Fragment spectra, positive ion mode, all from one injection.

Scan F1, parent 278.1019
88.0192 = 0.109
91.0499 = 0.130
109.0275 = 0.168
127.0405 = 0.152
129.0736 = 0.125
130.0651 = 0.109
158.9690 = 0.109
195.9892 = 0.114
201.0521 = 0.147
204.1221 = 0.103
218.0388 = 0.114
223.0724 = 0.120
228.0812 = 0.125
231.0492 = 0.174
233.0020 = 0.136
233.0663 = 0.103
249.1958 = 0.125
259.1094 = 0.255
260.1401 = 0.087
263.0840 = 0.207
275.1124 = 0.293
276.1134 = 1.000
Tentative composition C14H16NO5+. Another ion of the same compound would help confirm this. RT = 118 s

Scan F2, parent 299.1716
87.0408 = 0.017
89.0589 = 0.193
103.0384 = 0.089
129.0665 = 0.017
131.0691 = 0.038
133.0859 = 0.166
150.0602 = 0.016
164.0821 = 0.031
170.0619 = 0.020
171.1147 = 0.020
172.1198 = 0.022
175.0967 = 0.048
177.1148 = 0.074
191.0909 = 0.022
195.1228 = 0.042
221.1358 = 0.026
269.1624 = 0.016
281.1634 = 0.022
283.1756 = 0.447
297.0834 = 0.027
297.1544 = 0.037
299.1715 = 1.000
Low-mass fragments fit 89.0589 C4H9O2+. Formula candidates: C13H23N4O4+, score 0.44; C12H27O8+, score 0.27. RT = 136 s

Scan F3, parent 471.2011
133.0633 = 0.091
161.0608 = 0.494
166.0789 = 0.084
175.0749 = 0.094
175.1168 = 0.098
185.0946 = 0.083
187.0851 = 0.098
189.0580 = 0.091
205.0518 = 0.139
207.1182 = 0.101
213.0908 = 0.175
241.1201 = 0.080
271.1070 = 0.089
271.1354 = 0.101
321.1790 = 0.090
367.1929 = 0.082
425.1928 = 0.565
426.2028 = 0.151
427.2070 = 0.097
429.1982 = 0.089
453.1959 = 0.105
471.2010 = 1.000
Mass differences fit CH2O2 to 425.1928. RT = 185 s

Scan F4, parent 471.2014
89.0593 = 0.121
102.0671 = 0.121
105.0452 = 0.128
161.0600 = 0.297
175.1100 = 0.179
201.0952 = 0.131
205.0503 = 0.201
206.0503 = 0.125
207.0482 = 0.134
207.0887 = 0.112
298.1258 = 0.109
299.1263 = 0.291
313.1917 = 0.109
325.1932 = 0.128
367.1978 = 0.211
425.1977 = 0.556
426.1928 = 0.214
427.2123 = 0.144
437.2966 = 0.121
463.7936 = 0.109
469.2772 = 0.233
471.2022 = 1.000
Tentatively Limonin, CC1(C)OC2CC(=O)OCC23C1CC(=O)C1(C)C3CCC2(C)C(c3ccoc3)OC(=O)C3OC321 (C26H30O8, [M+H]+). RT = 268 s

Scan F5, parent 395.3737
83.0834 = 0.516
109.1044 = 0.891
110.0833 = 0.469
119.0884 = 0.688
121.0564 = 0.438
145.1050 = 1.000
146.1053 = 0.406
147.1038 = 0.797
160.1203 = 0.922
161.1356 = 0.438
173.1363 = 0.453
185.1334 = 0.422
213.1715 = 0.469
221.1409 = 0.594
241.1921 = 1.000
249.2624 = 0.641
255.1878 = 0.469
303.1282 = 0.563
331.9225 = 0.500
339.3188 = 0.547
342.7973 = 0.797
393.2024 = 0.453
No annotation. RT = 423 s

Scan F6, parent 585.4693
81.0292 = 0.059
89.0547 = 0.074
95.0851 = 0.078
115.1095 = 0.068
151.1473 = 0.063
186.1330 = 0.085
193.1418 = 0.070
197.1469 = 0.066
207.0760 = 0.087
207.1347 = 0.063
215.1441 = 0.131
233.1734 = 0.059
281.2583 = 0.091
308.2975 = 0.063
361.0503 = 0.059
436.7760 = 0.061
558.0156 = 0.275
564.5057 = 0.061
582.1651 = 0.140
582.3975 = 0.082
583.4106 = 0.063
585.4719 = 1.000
Low-mass fragments fit 151.1473 C11H19+, 95.0851 C7H11+. RT = 541 s

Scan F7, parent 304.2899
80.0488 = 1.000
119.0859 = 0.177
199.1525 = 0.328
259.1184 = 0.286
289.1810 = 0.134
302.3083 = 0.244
Low-mass fragments fit 80.0488 C5H6N+. RT = 548 s

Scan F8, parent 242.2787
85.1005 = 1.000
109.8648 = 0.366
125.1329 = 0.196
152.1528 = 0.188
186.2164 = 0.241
Mass differences fit C4H8 to 186.2164. RT = 590 s

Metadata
Species: Homo sapiens
Acquired on: maXis
Study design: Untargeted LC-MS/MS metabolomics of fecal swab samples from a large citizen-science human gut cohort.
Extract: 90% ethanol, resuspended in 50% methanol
Material: feces
Clinical group: healthy
Study: AmericanGut3K dataset
Repository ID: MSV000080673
